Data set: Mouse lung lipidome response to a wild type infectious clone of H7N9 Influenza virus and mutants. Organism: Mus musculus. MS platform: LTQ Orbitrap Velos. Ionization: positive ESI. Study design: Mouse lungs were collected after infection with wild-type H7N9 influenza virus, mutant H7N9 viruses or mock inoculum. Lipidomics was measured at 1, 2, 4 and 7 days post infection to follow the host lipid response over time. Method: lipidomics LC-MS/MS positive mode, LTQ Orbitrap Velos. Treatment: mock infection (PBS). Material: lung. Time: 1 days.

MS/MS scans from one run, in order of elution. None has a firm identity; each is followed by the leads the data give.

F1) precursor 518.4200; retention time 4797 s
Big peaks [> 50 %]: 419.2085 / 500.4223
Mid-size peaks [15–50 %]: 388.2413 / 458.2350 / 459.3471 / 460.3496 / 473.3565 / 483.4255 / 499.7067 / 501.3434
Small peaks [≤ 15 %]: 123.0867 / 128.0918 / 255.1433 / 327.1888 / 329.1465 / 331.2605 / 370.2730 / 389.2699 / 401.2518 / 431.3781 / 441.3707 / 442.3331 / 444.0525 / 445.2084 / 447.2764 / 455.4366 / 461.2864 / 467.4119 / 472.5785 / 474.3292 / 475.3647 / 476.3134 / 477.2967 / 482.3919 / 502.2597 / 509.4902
Ion formula probably C32H56NO4+. Some main peaks are unassigned, so the spectrum may be mixed.

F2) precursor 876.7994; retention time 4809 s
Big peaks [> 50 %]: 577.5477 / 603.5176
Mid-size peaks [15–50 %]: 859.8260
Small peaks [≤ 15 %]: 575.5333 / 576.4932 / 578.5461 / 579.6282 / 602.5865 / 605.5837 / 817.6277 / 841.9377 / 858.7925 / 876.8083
Ion formula probably C55H106NO6+.

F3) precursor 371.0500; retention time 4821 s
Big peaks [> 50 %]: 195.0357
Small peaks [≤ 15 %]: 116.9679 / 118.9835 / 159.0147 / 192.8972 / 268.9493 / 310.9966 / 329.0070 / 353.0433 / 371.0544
Ranked ion formulas (unconfirmed): C15H16O9P+ 0.30. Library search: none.
